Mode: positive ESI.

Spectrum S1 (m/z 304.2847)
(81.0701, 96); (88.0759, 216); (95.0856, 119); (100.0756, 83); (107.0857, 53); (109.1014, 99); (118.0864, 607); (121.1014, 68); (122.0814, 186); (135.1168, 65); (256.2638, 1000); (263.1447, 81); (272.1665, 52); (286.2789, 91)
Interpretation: Small ions: 122.0814 C4H12NO3+, 118.0864 C5H12NO2+, 100.0756 C5H10NO+, 95.0856 C7H11+, 88.0759 C4H10NO+, 81.0701 C6H9+. Formula: undetermined. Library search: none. tR 562 s.

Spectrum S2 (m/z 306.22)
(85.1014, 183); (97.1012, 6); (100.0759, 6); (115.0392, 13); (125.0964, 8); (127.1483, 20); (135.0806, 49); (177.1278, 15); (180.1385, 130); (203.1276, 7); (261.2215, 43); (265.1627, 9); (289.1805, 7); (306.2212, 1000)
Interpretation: Small ions: 127.1483 C9H19+, 85.1014 C6H13+. Formula: undetermined. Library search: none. tR 562 s.

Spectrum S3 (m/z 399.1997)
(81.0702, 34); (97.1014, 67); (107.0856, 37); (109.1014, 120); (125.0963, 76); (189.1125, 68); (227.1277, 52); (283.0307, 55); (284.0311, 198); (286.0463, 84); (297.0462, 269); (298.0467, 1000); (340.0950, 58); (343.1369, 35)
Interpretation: Small ions: 125.0963 C8H13O+, 109.1014 C8H13+, 97.1014 C7H13+. Formula: undetermined. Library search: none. tR 563 s.

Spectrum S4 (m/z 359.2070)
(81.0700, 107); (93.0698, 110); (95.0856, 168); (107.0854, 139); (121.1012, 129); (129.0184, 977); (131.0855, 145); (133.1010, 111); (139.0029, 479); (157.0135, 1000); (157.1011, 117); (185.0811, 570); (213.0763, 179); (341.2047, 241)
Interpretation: Small ions: 157.1011 C12H13+, 157.0135 C6H5O5+, 133.1010 C10H13+, 131.0855 C10H11+, 129.0184 C5H5O4+, 121.1012 C9H13+, 107.0854 C8H11+, 95.0856 C7H11+, 93.0698 C7H9+, 81.0700 C6H9+. Formula: undetermined. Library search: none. tR 563 s.

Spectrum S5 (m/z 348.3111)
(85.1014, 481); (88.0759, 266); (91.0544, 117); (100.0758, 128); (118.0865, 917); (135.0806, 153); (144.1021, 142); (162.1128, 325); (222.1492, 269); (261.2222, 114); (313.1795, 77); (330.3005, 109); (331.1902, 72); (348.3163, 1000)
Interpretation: Small ions: 162.1128 C7H16NO3+, 144.1021 C7H14NO2+, 135.0806 C9H11O+, 118.0865 C5H12NO2+, 100.0758 C5H10NO+, 91.0544 C7H7+, 88.0759 C4H10NO+, 85.1014 C6H13+. Formula: undetermined. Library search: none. tR 564 s.

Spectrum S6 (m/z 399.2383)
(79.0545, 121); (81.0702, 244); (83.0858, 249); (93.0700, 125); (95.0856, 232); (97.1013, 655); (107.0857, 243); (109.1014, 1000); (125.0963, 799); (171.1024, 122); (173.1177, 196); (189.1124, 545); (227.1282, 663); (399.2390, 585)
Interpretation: Small ions: 173.1177 C9H17O3+, 171.1024 C9H15O3+, 125.0963 C8H13O+, 109.1014 C8H13+, 107.0857 C8H11+, 97.1013 C7H13+, 95.0856 C7H11+, 93.0700 C7H9+, 83.0858 C6H11+, 81.0702 C6H9+, 79.0545 C6H7+. Formula: undetermined. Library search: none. tR 568 s.

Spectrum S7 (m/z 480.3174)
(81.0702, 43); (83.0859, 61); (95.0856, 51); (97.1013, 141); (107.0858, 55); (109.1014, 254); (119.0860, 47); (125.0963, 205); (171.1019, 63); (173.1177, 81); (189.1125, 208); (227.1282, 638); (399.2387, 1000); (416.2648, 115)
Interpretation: Small ions: 173.1177 C9H17O3+, 171.1019 C9H15O3+, 125.0963 C8H13O+, 109.1014 C8H13+, 107.0858 C8H11+, 97.1013 C7H13+, 95.0856 C7H11+, 83.0859 C6H11+. Formula: undetermined. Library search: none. tR 569 s.

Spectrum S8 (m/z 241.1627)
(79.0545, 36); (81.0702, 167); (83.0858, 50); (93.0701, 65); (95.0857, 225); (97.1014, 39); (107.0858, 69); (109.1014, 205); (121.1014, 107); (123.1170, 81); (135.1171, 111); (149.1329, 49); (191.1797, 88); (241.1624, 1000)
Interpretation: Small ions: 149.1329 C11H17+, 135.1171 C10H15+, 123.1170 C9H15+, 121.1014 C9H13+, 109.1014 C8H13+, 107.0858 C8H11+, 97.1014 C7H13+, 95.0857 C7H11+, 93.0701 C7H9+, 83.0858 C6H11+, 81.0702 C6H9+, 79.0545 C6H7+. Formula: undetermined. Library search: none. tR 569 s.

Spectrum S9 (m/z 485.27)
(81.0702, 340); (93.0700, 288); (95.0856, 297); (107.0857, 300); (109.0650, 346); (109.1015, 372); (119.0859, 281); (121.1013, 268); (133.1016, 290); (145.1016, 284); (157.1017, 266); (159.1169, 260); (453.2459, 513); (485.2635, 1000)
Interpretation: Small ions: 159.1169 C12H15+, 157.1017 C12H13+, 145.1016 C11H13+, 133.1016 C10H13+, 121.1013 C9H13+, 119.0859 C9H11+, 109.1015 C8H13+, 109.0650 C7H9O+, 107.0857 C8H11+, 95.0856 C7H11+, 93.0700 C7H9+, 81.0702 C6H9+. Formula: undetermined. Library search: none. tR 570 s.

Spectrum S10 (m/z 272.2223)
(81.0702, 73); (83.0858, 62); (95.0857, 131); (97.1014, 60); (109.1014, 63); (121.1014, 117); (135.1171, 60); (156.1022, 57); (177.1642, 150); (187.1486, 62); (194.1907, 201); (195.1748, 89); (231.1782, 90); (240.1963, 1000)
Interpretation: Small ions: 156.1022 C8H14NO2+, 109.1014 C8H13+, 97.1014 C7H13+, 95.0857 C7H11+, 83.0858 C6H11+, 81.0702 C6H9+. Formula: undetermined. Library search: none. tR 578 s.

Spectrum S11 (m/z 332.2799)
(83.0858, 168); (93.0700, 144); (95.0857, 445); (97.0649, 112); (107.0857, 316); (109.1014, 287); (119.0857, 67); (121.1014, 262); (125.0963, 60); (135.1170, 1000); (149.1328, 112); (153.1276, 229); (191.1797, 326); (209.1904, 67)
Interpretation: Small ions: 125.0963 C8H13O+, 121.1014 C9H13+, 119.0857 C9H11+, 109.1014 C8H13+, 107.0857 C8H11+, 97.0649 C6H9O+, 95.0857 C7H11+, 93.0700 C7H9+, 83.0858 C6H11+. Formula: undetermined. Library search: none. tR 578 s.

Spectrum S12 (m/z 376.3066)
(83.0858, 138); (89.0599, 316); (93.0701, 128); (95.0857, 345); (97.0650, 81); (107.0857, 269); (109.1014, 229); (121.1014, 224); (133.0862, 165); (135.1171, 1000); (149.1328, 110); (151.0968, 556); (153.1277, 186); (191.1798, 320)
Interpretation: Small ions: 153.1277 C10H17O+, 151.0968 C6H15O4+, 149.1328 C11H17+, 135.1171 C10H15+, 133.0862 C6H13O3+, 121.1014 C9H13+, 109.1014 C8H13+, 107.0857 C8H11+, 97.0650 C6H9O+, 95.0857 C7H11+, 93.0701 C7H9+, 89.0599 C4H9O2+, 83.0858 C6H11+. Formula: undetermined. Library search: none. tR 580 s.

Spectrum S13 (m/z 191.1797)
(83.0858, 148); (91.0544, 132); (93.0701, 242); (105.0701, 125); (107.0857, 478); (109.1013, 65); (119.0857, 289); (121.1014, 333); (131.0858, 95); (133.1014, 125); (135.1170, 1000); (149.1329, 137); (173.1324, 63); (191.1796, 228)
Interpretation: Small ions: 149.1329 C11H17+, 135.1170 C10H15+, 133.1014 C10H13+, 121.1014 C9H13+, 119.0857 C9H11+, 109.1013 C8H13+, 107.0857 C8H11+, 105.0701 C8H9+, 93.0701 C7H9+, 91.0544 C7H7+, 83.0858 C6H11+. Formula: undetermined. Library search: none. tR 580 s.

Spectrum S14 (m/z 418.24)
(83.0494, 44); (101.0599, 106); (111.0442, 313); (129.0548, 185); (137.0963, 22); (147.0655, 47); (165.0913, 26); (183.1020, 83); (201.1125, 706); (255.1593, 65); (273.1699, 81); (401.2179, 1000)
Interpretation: Small ions: 129.0548 C6H9O3+, 111.0442 C6H7O2+, 101.0599 C5H9O2+. Formula: undetermined. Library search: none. tR 584 s.

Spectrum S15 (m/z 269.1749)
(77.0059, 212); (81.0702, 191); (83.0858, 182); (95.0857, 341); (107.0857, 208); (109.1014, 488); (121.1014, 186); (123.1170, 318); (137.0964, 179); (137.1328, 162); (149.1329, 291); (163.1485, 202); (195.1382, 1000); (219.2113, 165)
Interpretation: Small ions: 163.1485 C12H19+, 149.1329 C11H17+, 137.1328 C10H17+, 137.0964 C9H13O+, 123.1170 C9H15+, 121.1014 C9H13+, 109.1014 C8H13+, 107.0857 C8H11+, 95.0857 C7H11+, 83.0858 C6H11+, 81.0702 C6H9+. Formula: undetermined. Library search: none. tR 589 s.

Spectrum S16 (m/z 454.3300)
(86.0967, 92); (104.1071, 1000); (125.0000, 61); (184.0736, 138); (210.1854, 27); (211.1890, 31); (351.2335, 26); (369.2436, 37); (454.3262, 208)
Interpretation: Small ions: 104.1071 C5H14NO+, 86.0967 C5H12N+. Formula: undetermined. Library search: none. tR 590 s.

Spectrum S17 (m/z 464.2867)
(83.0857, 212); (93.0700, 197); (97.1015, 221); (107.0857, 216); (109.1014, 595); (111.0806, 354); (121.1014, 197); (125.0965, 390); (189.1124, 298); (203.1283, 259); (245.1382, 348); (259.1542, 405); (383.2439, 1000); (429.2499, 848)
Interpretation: Small ions: 125.0965 C8H13O+, 121.1014 C9H13+, 111.0806 C7H11O+, 109.1014 C8H13+, 107.0857 C8H11+, 97.1015 C7H13+, 93.0700 C7H9+, 83.0857 C6H11+. Formula: undetermined. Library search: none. tR 591 s.

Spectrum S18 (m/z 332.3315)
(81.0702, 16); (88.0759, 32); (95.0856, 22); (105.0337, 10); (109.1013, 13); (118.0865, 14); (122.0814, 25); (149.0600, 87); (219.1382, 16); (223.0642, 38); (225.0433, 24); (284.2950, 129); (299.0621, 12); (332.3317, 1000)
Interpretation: Small ions: 122.0814 C4H12NO3+, 118.0865 C5H12NO2+, 109.1013 C8H13+, 95.0856 C7H11+, 88.0759 C4H10NO+, 81.0702 C6H9+. Formula: undetermined. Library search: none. tR 595 s.

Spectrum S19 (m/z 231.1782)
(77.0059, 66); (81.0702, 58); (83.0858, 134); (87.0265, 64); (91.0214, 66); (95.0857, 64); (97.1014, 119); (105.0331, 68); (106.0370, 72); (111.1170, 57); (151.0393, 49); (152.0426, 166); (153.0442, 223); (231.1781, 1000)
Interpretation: Small ions: 111.1170 C8H15+, 97.1014 C7H13+, 83.0858 C6H11+. Formula: undetermined. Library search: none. tR 597 s.

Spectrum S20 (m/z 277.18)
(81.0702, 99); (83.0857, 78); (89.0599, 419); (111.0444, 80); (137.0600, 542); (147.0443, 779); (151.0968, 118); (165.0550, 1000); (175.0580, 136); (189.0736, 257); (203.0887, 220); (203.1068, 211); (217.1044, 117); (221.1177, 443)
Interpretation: Small ions: 137.0600 C8H9O2+, 111.0444 C6H7O2+, 89.0599 C4H9O2+, 83.0857 C6H11+, 81.0702 C6H9+. Formula: undetermined. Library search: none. tR 600 s.

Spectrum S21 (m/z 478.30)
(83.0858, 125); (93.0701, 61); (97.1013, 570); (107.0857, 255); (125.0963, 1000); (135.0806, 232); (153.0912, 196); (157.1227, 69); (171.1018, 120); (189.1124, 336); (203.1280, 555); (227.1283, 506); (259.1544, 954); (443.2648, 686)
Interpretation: Small ions: 171.1018 C9H15O3+, 157.1227 C9H17O2+, 153.0912 C9H13O2+, 135.0806 C9H11O+, 125.0963 C8H13O+, 107.0857 C8H11+, 97.1013 C7H13+, 93.0701 C7H9+, 83.0858 C6H11+. Formula: undetermined. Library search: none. tR 601 s.

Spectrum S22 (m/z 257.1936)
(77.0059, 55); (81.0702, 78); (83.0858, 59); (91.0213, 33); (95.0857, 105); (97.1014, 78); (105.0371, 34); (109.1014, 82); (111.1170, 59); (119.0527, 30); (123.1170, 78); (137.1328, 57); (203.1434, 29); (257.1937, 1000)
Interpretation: Small ions: 137.1328 C10H17+, 123.1170 C9H15+, 111.1170 C8H15+, 109.1014 C8H13+, 97.1014 C7H13+, 95.0857 C7H11+, 83.0858 C6H11+, 81.0702 C6H9+. Formula: undetermined. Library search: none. tR 602 s.

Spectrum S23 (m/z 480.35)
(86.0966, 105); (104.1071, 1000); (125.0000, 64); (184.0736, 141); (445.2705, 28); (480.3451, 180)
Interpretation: Small ions: 104.1071 C5H14NO+, 86.0966 C5H12N+. Formula: undetermined. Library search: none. tR 603 s.

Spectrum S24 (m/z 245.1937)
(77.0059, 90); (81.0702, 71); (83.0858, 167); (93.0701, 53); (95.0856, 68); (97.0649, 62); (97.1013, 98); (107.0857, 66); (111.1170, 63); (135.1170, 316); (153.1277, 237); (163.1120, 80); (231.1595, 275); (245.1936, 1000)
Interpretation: Small ions: 111.1170 C8H15+, 97.1013 C7H13+, 83.0858 C6H11+. Formula: undetermined. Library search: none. tR 609 s.

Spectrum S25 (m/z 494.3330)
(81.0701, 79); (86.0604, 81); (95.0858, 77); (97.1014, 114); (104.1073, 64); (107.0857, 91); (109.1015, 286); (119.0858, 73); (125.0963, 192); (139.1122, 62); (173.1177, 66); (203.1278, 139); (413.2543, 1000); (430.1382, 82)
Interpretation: Small ions: 173.1177 C9H17O3+, 139.1122 C9H15O+, 125.0963 C8H13O+, 119.0858 C9H11+, 109.1015 C8H13+, 107.0857 C8H11+, 104.1073 C5H14NO+, 97.1014 C7H13+, 95.0858 C7H11+, 86.0604 C4H8NO+, 81.0701 C6H9+. Formula: undetermined. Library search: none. tR 611 s.

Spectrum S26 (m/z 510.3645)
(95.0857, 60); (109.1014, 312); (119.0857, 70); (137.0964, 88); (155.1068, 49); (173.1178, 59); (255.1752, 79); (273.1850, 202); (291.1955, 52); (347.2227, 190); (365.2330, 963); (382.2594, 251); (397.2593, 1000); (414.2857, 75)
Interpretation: Small ions: 173.1178 C9H17O3+, 137.0964 C9H13O+, 119.0857 C9H11+, 109.1014 C8H13+, 95.0857 C7H11+. Formula: undetermined. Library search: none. tR 618 s.

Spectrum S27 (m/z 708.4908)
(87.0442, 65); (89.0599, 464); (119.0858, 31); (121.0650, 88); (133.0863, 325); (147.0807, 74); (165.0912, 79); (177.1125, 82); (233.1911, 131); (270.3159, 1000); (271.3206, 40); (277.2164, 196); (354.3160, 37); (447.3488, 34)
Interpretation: Small ions: 133.0863 C6H13O3+, 121.0650 C8H9O+, 89.0599 C4H9O2+, 87.0442 C4H7O2+. Formula: undetermined. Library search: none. tR 621 s.

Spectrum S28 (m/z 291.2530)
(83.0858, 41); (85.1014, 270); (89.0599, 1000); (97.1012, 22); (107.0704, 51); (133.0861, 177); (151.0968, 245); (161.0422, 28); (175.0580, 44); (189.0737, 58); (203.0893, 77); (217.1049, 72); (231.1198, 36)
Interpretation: Small ions: 151.0968 C6H15O4+, 133.0861 C6H13O3+, 107.0704 C4H11O3+, 89.0599 C4H9O2+, 85.1014 C6H13+. Formula: undetermined. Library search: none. tR 621 s.

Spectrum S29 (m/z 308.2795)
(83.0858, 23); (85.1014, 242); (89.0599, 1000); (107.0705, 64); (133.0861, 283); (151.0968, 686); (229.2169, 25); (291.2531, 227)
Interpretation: Small ions: 151.0968 C6H15O4+, 107.0705 C4H11O3+, 89.0599 C4H9O2+, 85.1014 C6H13+. Formula: undetermined. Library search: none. tR 621 s.

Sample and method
Source given for the study: environmental samples
MS platform: Q Exactive
Preparation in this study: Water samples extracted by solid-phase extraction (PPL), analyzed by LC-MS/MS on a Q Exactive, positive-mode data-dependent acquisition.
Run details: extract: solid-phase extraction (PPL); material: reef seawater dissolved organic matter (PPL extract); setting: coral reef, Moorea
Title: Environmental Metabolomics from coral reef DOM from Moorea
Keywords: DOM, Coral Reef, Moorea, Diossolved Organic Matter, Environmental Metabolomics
